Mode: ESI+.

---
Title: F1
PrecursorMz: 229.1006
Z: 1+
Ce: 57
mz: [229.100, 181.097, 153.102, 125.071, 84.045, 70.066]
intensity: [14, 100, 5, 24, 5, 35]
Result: Fragments: 181.097 C9H13N2O2+, 125.071 C6H9N2O+, 84.045 C4H6NO+, 70.066 C4H8N+. [M+H]+ of C10H16N2O2S; a weak lead is cyclo(methionylpropyl), CSCCC1NC(=O)C2CCCN2C1=O or something close to it. RT 26 s.
Chance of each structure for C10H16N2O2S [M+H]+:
- cyclo(methionylpropyl), CSCCC1NC(=O)C2CCCN2C1=O (0.60)
- other (0.40)

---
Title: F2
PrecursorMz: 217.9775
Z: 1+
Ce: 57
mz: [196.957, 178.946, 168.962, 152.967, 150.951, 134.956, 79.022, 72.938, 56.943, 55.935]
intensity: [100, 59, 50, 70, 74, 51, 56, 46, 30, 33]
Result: Reads as inorganic or metal-containing ion. The spectrum may be mixed. RT 50 s.

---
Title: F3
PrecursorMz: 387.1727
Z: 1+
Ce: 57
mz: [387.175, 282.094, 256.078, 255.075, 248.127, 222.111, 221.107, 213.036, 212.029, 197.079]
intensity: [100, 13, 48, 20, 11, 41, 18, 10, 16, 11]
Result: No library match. Formula: undetermined. RT 50 s.

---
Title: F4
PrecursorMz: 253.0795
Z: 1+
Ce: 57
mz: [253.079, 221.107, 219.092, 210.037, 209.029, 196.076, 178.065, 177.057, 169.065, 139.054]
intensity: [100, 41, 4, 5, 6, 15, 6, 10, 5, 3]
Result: Composition C9H14N2NaO5+; not identified further. Another ion of the same compound would help confirm this. RT 52 s.

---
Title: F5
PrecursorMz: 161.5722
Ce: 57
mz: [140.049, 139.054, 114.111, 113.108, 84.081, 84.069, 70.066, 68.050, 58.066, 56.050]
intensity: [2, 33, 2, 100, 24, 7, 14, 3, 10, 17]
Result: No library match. Formula: undetermined. RT 52 s.

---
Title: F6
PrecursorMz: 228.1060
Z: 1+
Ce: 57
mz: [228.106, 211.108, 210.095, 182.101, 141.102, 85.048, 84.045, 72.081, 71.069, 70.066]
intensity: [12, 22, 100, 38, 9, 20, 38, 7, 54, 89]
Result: Composition C10H15N2O4+; not identified further. What was isolated is the M+1 isotope of that ion. RT 64 s.

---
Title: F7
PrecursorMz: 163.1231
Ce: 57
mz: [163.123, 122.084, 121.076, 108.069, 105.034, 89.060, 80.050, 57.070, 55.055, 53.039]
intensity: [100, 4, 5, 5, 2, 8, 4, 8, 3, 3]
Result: Peaks explained: 121.076 C7H9N2+, 57.070 C4H9+. Composition C10H15N2+; not identified further. Likely class: Diazines. The spectrum may be mixed. RT 66 s.
Chance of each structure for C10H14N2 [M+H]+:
- CC(C)=Cc1nc(C)cnc1C (in silico) (0.05)
- 3,5-dimethyl-2-(2-methylprop-1-enyl)pyrazine, CC(C)=Cc1ncc(C)nc1C (0.04)
- CC(C)=Cc1cnc(C)c(C)n1 (in silico) (0.03)
- other (0.88)

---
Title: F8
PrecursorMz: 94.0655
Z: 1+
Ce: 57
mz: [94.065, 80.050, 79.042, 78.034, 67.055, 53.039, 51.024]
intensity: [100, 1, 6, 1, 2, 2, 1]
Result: Main product ions: 78.034 C5H4N+, 67.055 C5H7+, 53.039 C4H5+. Composition C6H8N+; not identified further. Likely class: Pyridines and derivatives. RT 94 s.
Chance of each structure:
- N-Methylpyridinium, C[n+]1ccccc1 as [M]+ (0.30)
- 4-Methylpyridine, Cc1ccncc1 as [M+H]+ (0.05)
- 3-Methylpyridine, Cc1cccnc1 as [M+H]+ (0.04)
- 2-Methylpyridine, Cc1ccccn1 as [M+H]+ (0.03)
- other (0.58)

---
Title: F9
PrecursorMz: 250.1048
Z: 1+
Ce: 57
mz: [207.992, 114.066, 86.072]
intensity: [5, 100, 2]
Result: Ion formula probably C11H17NNaO4+. Another ion of the same compound would help confirm this. RT 103 s.

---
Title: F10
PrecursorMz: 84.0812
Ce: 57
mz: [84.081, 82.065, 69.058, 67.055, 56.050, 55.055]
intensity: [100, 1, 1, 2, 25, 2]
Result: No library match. Formula: undetermined. Mass differences fit C2H4 to 56.050. Small ions: 67.055 C5H7+, 56.050 C3H6N+, 55.055 C4H7+. RT 107 s.

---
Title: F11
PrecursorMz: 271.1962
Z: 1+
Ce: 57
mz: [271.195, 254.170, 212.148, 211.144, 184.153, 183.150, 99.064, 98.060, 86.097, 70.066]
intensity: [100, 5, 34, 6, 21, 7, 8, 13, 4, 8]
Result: Composition C12H24N5O2+; not identified further. What was isolated is the M+1 isotope of that ion. RT 129 s.

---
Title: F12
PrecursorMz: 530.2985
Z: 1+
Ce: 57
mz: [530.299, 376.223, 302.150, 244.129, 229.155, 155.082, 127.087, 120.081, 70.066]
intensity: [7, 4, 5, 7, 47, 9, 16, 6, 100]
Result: Main product ions: 244.129 C10H18N3O4+, 229.155 C11H21N2O3+, 155.082 C7H11N2O2+, 127.087 C6H11N2O+, 120.081 C8H10N+, 70.066 C4H8N+. [M+H]+ of C27H39N5O6; a weak lead is CCC(C)C(NC(=O)C1CCCN1C(=O)CNC(=O)C1CCCN1C(=O)C(N)Cc1ccccc1)C(=O)O or something close to it. Likely class: Polypeptides. RT 131 s.
Chance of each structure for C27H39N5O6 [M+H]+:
- CCC(C)C(NC(=O)C1CCCN1C(=O)CNC(=O)C1CCCN1C(=O)C(N)Cc1ccccc1)C(=O)O (0.40)
- CC(C)CC(NC(=O)C1CCCN1C(=O)CNC(=O)C1CCCN1C(=O)C(N)Cc1ccccc1)C(=O)O (in silico) (0.04)
- other (0.56)

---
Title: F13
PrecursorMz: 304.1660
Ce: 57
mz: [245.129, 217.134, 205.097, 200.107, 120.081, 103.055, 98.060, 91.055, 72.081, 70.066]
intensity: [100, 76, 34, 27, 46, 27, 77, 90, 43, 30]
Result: Ion formula probably C16H22N3O3+. Another ion of the same compound would help confirm this. The spectrum may be mixed. RT 133 s.

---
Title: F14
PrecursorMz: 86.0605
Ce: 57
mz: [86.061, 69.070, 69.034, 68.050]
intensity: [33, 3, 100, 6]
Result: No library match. Formula: undetermined. Mass differences fit NH3 to 69.034. Small ions: 69.034 C4H5O+, 68.050 C4H6N+. RT 152 s.

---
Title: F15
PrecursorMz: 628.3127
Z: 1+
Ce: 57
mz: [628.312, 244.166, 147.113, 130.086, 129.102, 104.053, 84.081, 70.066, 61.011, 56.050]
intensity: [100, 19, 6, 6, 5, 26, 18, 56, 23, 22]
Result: Ion C27H46N7O8S+, likely [M+H]+ of C27H45N7O8S; structure open. Likely class: Polypeptides. RT 160 s.
Chance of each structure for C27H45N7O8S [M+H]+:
- CSCCC(NC(=O)C(C)NC(=O)C1CCC(=O)N1)C(=O)NC(C)C(=O)N1CCCC1C(=O)NC(CCCCN)C(=O)O (in silico) (0.14)
- other (0.86)

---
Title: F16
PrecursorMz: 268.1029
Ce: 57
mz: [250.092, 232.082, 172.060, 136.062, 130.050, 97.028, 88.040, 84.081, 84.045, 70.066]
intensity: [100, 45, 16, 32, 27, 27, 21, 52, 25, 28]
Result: Assigned ions: 232.082 C9H14NO6+, 84.081 C5H10N+, 70.066 C4H8N+. Ion C9H18NO8+, likely [M+H]+ of C9H17NO8; structure open. RT 176 s.
Chance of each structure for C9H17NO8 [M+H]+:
- NC(CO)C(=O)OC(C=O)C(O)C(O)C(O)CO (0.09)
- O=CC(NC(CO)C(=O)O)C(O)C(O)C(O)CO (in silico) (0.06)
- O=C(O)C(CO)NC1C(O)OC(CO)C(O)C1O (in silico) (0.05)
- N-(1-Deoxy-1-fructosyl)serine, O=C(O)C(CO)NCC1(O)OC(CO)C(O)C1O (0.04)
- other (0.76)

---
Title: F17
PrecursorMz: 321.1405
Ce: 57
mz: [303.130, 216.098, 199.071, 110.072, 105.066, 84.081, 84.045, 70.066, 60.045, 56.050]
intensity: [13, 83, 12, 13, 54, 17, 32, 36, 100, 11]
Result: Fragments: 216.098 C8H14N3O4+, 105.066 C3H9N2O2+, 60.045 C2H6NO+. [M+H]+ of C11H20N4O7; a weak lead is Ser-Gln-Ser, NC(=O)CCC(NC(=O)C(N)CO)C(=O)NC(CO)C(=O)O or something close to it. Likely class: Polypeptides. RT 180 s.
Chance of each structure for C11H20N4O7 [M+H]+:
- Ser-Gln-Ser, NC(=O)CCC(NC(=O)C(N)CO)C(=O)NC(CO)C(=O)O (0.41)
- other (0.59)

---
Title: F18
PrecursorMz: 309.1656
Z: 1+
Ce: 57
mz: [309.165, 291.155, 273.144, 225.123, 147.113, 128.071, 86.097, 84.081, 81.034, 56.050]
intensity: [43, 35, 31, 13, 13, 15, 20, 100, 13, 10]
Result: Assigned ions: 273.144 C12H21N2O5+, 84.081 C5H10N+. [M+H]+ of C12H24N2O7, probably fructosyl-lysine, NC(CCCCNCC(=O)C(O)C(O)C(O)CO)C(=O)O. Likely class: Carboxylic acids and derivatives. RT 181 s.
Chance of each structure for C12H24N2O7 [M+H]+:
- fructosyl-lysine, NC(CCCCNCC(=O)C(O)C(O)C(O)CO)C(=O)O (0.80)
- other (0.20)

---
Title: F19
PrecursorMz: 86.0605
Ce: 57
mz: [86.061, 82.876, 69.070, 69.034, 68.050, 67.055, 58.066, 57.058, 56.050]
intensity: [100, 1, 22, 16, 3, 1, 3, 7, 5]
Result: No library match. Formula: undetermined. Mass differences fit NH3 to 69.034. Small ions: 69.034 C4H5O+, 68.050 C4H6N+. The spectrum may be mixed. RT 201 s.

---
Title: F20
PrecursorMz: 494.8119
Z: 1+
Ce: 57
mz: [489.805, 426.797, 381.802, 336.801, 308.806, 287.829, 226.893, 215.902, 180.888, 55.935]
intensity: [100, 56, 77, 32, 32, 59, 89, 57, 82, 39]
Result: Reads as inorganic or metal-containing ion. RT 218 s.

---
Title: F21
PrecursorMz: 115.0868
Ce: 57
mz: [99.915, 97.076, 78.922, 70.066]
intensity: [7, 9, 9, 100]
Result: Assigned ions: 97.076 C5H9N2+, 70.066 C4H8N+. Composition C5H11N2O+; not identified further. Likely class: Carboxylic acids and derivatives. RT 226 s.
Chance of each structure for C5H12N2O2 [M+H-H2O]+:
- Ornithine, NCCCC(N)C(=O)O (0.30)
- other (0.70)

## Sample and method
Mass spectrometer: Thermo Q Exactive HF hybrid Orbitrap
Preparation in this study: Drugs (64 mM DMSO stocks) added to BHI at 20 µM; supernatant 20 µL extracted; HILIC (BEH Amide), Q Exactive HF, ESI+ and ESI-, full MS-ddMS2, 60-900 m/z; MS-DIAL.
Medium: Brain Heart Infusion
Treatment: Quetiapinefumarate
Dose: 20 µM
Run type: medium control
Material: bacterial growth medium
Title: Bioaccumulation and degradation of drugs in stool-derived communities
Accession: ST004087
